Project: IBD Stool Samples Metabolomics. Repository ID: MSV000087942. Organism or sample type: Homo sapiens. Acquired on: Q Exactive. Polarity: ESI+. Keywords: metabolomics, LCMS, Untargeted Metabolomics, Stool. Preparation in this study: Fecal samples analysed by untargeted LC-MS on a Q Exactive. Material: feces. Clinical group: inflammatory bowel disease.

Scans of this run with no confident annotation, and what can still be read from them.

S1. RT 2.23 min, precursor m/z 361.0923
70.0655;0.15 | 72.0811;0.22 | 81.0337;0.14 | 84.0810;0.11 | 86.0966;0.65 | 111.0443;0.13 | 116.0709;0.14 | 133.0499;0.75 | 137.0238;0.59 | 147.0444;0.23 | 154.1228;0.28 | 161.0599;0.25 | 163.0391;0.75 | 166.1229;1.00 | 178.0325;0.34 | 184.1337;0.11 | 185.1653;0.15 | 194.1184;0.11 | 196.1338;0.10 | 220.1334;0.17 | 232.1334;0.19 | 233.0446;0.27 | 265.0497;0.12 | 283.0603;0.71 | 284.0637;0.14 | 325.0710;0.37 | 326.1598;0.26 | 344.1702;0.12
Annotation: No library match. No confident formula. Mass differences fit 2 H2O to 325.0710. Small ions: 154.1228 C9H16NO+, 133.0499 C5H9O4+, 86.0966 C5H12N+. Commonly read as 86.0966 (leucine or isoleucine immonium), though other structures fit.

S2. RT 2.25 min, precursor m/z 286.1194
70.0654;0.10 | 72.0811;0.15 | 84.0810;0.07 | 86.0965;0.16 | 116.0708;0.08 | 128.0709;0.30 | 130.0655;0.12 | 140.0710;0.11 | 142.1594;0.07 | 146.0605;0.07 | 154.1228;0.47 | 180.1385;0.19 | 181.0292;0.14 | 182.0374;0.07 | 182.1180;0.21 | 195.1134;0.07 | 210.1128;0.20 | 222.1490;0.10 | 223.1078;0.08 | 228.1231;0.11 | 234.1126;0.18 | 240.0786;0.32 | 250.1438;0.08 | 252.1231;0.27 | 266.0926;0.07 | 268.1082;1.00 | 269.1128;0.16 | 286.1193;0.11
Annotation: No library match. Formula candidates: C15H16N3O3+ 0.79. If right, neutral C15H15N3O3, [M+H]+. Under C15H16N3O3+: main product ions: 268.1082 C15H14N3O2+, 130.0655 C9H8N+, 128.0709 C6H10NO2+, 72.0811 C4H10N+. Mass differences fit H2O to 268.1082, C2H6O to 240.0786.

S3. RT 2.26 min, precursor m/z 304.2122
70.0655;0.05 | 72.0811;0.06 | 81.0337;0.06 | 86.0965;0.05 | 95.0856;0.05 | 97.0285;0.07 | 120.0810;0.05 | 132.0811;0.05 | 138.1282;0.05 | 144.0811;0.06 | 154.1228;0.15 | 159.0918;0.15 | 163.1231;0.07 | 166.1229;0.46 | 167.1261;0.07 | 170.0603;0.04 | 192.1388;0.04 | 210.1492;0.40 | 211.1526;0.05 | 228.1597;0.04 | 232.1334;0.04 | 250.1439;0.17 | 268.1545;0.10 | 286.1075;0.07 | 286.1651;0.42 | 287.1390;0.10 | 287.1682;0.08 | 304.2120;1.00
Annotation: Assigned ions: 210.1492 C12H20NO2+, 166.1229 C10H16NO+, 154.1228 C9H16NO+, 97.0285 C5H5O2+. Ion C15H30NO5+, likely [M+H]+ of C15H29NO5; structure open.
